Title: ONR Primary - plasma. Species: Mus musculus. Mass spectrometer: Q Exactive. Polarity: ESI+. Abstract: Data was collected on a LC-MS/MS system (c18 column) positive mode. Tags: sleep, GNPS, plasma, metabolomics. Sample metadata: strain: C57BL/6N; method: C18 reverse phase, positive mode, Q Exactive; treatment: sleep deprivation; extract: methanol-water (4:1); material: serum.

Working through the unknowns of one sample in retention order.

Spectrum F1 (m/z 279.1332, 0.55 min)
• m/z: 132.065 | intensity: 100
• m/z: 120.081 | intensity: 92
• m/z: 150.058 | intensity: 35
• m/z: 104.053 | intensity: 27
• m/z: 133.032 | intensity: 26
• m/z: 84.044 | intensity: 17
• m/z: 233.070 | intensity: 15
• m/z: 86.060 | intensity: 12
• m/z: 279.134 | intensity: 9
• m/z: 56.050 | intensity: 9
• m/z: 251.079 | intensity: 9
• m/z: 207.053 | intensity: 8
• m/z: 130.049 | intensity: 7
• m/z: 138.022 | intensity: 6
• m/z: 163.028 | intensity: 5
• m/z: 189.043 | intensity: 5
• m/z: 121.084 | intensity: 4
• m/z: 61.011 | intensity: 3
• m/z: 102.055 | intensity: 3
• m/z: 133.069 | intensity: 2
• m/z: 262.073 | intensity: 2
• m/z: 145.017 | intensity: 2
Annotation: [M+H]+ of C14H18N2O4; probably NC(Cc1ccccc1)C(=O)N1CC(O)CC1C(=O)O or a near isomer. Likely class: Carboxylic acids and derivatives.
Annotated peaks: m/z 56.050 C3H6N+; m/z 84.044 C4H6NO+; m/z 86.060 C4H8NO+; m/z 120.081 C8H10N+; m/z 130.049 C5H8NO3+; m/z 132.065 C5H10NO3+; m/z 279.134 C14H19N2O4+ precursor
Candidates for C14H18N2O4 [M+H]+, with the chance of each: NC(Cc1ccccc1)C(=O)N1CC(O)CC1C(=O)O 0.74; none of these 0.26

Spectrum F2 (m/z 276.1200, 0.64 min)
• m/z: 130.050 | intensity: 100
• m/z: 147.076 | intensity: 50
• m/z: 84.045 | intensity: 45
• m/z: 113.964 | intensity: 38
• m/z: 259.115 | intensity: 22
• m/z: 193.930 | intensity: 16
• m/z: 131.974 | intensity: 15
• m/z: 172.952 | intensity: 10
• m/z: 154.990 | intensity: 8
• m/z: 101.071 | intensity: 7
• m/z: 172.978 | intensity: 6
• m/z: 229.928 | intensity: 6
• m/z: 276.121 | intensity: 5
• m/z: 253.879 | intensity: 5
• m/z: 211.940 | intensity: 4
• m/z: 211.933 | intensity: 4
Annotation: Ion formula probably C10H18N3O6+.
Annotated peaks: m/z 84.045 C4H6NO+; m/z 101.071 C4H9N2O+; m/z 130.050 C5H8NO3+; m/z 147.076 C5H11N2O3+; m/z 276.121 C10H18N3O6+ precursor

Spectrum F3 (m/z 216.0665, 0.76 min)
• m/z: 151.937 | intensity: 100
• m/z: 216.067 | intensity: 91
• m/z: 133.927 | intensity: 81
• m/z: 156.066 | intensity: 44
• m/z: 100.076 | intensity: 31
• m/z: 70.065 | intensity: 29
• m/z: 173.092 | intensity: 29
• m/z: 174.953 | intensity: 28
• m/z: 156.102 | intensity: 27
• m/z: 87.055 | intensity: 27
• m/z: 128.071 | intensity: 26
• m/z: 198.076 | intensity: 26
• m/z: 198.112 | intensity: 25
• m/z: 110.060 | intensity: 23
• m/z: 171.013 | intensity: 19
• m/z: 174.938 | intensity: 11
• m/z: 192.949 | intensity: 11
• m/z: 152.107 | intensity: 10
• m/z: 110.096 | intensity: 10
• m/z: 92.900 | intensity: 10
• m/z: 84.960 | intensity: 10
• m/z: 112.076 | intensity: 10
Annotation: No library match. No confident formula. Low-mass fragments fit 110.060 C6H8NO+, 87.055 C3H7N2O+.

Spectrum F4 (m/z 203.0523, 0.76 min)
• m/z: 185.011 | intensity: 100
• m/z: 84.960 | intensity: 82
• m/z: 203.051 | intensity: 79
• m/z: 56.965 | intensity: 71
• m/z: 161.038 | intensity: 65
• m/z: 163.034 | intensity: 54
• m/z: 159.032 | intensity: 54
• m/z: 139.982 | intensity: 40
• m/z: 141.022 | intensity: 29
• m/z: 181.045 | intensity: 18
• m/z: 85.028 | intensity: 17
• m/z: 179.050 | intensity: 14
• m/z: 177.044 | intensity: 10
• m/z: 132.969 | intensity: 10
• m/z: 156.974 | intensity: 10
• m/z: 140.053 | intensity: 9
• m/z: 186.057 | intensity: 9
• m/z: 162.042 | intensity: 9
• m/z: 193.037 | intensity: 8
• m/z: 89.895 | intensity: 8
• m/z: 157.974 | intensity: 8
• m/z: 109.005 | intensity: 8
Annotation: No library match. No confident formula.

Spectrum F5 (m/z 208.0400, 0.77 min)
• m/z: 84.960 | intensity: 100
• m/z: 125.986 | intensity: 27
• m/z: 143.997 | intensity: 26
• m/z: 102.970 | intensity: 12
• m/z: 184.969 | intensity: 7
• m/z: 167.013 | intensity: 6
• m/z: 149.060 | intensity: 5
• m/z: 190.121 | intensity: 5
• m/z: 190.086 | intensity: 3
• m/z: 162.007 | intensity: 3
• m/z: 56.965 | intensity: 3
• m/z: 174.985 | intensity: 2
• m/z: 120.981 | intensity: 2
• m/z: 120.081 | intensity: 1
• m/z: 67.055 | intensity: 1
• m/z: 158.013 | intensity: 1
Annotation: Reads as inorganic or metal-containing ion.

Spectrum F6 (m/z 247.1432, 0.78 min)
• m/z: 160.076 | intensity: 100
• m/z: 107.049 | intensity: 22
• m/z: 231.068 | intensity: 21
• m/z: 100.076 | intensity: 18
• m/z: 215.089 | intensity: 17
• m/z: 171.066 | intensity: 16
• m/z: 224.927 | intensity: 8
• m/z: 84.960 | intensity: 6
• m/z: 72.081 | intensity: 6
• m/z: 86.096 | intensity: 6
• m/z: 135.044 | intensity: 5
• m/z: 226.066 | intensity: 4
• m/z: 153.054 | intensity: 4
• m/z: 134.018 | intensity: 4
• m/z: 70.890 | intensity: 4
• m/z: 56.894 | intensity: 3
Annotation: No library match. Ranked ion formulas (unconfirmed): C14H19N2O2+ (score 0.22, explains 48%). Low-mass fragments fit 107.049 C7H7O+, 100.076 C5H10NO+, 86.096 C5H12N+, 72.081 C4H10N+.

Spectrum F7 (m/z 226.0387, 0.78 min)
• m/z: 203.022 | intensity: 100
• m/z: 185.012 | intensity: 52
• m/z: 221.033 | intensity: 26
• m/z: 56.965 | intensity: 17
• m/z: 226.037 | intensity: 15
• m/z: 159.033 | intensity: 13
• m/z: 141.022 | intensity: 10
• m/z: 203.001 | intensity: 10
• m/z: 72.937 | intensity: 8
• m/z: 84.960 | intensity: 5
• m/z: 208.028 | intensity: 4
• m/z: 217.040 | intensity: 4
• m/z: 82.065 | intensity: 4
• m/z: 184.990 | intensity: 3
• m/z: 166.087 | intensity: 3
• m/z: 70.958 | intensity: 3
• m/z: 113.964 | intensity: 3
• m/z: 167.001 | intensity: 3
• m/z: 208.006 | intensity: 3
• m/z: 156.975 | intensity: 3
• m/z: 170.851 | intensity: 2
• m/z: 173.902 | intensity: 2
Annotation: Reads as metal adduct ion.

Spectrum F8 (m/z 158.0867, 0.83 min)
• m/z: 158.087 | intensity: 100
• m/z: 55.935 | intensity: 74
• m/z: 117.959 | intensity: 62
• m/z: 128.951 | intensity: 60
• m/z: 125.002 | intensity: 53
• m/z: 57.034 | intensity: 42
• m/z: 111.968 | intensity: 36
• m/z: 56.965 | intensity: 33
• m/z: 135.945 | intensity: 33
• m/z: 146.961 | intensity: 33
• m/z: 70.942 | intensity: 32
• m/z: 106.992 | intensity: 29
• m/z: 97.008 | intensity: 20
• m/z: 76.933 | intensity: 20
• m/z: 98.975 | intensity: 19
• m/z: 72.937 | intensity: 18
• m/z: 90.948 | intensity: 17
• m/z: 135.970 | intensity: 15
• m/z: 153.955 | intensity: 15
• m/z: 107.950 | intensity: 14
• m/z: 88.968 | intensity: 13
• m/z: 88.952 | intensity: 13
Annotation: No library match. No confident formula.

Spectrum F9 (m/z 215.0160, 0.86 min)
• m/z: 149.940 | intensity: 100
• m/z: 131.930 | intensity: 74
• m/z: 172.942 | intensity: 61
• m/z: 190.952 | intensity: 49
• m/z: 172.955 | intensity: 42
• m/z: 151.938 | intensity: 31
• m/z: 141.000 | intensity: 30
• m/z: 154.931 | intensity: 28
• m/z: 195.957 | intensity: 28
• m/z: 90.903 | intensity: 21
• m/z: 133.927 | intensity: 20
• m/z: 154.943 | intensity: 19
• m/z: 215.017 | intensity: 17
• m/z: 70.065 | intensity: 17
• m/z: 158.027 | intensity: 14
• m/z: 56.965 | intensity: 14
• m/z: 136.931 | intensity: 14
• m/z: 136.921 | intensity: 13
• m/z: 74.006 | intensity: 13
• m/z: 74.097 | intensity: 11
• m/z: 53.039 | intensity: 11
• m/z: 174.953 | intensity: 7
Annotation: Reads as inorganic or metal-containing ion.

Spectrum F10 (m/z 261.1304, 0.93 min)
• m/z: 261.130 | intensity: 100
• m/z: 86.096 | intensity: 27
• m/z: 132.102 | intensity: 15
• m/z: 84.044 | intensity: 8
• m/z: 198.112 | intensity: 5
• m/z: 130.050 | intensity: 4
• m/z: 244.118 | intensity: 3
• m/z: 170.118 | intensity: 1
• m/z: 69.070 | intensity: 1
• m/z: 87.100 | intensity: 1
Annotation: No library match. No confident formula. Low-mass fragments fit 132.102 C6H14NO2+, 86.096 C5H12N+, 84.044 C4H6NO+. Commonly read as 86.096 (leucine or isoleucine immonium), 84.044 (glutamate or glutamine fragment), though other structures fit.

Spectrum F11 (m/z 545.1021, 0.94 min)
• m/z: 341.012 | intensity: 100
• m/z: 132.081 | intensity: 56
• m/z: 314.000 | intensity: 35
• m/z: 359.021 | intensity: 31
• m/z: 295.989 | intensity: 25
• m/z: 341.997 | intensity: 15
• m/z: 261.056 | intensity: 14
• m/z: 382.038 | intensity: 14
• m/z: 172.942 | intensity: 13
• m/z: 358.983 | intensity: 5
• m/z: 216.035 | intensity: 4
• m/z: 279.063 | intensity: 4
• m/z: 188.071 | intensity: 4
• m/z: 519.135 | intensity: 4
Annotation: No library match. Ranked ion formulas (unconfirmed): C14H28N4NaO13P2+ (score 0.72, explains 97%). Top candidate: [M+Na]+ of C14H28N4O13P2. Under C14H28N4NaO13P2+: main product ions: 358.983 C11H9N2O8P2+, 216.035 C4H10NO9+, 132.081 C9H10N+.

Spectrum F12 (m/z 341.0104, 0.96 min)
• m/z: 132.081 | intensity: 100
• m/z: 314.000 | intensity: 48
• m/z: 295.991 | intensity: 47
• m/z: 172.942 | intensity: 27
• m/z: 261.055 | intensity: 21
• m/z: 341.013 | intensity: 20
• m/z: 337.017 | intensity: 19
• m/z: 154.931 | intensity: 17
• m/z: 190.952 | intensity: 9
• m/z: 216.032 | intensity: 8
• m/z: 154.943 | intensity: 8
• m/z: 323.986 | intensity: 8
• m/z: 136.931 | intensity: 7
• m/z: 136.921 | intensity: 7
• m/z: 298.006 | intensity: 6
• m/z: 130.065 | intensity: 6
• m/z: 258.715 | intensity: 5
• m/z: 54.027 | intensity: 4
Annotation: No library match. No confident formula. Precursor loses HCN to 314.000, SO3 to 261.055. Low-mass fragments fit 132.081 C9H10N+, 130.065 C9H8N+.

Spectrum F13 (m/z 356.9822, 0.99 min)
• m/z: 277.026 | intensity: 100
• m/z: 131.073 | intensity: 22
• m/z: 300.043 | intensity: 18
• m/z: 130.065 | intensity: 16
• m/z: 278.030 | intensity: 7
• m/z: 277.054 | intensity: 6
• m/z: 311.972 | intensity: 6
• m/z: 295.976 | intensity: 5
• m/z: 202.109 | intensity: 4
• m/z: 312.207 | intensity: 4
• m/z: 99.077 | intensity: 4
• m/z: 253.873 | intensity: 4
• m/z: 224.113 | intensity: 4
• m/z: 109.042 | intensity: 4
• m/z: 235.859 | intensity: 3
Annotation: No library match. No confident formula. Precursor loses SO3 to 277.026. Low-mass fragments fit 130.065 C9H8N+. Commonly read as 130.065 (indole methylene), though other structures fit.

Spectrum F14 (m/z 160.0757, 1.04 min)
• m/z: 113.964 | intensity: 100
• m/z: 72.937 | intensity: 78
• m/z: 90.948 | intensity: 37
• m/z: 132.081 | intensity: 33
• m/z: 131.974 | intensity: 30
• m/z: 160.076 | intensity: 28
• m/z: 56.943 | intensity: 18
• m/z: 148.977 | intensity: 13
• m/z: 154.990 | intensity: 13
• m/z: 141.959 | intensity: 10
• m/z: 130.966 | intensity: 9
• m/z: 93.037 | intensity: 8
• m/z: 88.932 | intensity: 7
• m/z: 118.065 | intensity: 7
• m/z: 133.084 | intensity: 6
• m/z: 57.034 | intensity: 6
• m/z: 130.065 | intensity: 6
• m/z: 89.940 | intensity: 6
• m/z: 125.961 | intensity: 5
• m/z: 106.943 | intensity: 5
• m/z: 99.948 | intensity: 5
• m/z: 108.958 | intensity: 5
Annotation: Ion formula probably C10H10NO+. The call may need more than this one scan. Much of the strong signal is not assigned to this ion.

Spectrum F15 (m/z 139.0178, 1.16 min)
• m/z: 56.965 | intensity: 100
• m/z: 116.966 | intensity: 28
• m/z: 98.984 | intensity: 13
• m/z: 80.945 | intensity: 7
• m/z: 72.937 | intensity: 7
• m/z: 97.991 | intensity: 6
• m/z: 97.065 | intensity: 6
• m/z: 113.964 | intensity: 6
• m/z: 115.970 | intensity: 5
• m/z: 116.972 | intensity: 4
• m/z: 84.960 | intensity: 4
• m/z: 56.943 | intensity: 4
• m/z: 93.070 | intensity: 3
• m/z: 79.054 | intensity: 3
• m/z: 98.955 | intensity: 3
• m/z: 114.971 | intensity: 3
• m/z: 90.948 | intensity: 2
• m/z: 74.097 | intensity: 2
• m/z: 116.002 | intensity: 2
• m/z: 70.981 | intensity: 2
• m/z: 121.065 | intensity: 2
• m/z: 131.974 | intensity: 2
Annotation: Reads as inorganic or metal-containing ion.

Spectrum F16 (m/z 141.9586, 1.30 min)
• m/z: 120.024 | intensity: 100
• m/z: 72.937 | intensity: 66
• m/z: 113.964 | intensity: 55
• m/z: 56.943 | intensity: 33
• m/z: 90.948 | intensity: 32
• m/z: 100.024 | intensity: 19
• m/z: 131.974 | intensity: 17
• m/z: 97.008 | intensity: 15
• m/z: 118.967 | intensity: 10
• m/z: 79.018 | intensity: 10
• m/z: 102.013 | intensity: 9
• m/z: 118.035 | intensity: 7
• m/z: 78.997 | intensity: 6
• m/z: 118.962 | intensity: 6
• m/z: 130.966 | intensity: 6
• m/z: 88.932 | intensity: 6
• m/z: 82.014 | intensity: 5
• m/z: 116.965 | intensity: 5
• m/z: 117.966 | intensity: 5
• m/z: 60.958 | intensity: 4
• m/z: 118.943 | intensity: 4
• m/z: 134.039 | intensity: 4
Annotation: Reads as inorganic or metal-containing ion.

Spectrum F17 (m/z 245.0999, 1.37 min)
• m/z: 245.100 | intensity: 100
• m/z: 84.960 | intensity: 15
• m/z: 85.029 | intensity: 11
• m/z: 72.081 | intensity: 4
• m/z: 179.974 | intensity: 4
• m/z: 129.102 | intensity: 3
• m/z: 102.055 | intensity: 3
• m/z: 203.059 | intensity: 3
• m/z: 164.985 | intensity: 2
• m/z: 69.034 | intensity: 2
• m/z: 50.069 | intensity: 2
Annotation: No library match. No confident formula. Low-mass fragments fit 129.102 C6H13N2O+, 102.055 C4H8NO2+, 72.081 C4H10N+.

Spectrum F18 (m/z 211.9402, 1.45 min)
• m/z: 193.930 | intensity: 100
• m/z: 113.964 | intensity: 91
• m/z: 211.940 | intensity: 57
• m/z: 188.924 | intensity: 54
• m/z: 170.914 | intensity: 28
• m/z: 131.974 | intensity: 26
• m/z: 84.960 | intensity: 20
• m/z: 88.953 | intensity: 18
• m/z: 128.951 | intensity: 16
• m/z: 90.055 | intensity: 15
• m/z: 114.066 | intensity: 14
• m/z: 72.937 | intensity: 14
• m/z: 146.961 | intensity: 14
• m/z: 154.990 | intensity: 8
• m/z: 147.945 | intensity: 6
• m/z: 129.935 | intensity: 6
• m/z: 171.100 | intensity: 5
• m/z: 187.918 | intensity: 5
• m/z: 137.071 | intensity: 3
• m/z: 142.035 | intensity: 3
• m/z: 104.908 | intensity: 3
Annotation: Reads as inorganic or metal-containing ion.

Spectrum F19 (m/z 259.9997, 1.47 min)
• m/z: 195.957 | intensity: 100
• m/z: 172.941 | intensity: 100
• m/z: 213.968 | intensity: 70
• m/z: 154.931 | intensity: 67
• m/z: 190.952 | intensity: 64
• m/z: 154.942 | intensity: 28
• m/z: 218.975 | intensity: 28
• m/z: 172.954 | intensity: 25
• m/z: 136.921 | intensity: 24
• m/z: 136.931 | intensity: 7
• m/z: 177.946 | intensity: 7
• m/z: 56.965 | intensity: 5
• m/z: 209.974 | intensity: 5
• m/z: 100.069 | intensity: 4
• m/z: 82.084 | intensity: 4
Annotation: Reads as inorganic or metal-containing ion.

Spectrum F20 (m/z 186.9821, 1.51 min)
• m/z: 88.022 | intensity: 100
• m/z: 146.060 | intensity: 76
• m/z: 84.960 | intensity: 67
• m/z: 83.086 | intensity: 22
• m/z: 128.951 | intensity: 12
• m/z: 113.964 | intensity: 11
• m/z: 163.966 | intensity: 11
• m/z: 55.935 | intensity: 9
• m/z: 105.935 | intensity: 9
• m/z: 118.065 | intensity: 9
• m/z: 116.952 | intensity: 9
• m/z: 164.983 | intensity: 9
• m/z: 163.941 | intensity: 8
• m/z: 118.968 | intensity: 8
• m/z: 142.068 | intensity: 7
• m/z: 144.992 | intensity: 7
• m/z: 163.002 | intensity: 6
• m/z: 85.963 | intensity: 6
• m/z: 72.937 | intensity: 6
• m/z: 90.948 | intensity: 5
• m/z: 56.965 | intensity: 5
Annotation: Reads as inorganic or metal-containing ion.

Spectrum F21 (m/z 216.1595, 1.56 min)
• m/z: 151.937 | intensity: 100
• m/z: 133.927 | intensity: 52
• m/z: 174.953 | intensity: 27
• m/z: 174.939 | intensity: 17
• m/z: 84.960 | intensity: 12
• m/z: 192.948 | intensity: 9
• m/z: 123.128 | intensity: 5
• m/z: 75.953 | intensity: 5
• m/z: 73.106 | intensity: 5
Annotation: Reads as inorganic or metal-containing ion.

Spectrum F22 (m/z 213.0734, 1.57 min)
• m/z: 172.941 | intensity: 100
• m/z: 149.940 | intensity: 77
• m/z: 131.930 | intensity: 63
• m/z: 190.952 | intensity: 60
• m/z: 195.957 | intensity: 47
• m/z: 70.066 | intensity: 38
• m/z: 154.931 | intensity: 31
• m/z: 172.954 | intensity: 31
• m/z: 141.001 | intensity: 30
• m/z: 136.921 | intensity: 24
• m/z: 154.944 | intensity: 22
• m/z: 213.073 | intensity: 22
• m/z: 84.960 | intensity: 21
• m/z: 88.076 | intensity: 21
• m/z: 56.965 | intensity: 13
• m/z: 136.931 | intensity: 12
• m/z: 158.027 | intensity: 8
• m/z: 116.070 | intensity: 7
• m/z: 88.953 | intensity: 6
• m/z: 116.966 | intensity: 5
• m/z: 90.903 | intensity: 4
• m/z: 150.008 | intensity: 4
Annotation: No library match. No confident formula. Low-mass fragments fit 70.066 C4H8N+. Commonly read as 70.066 (proline immonium), though other structures fit.
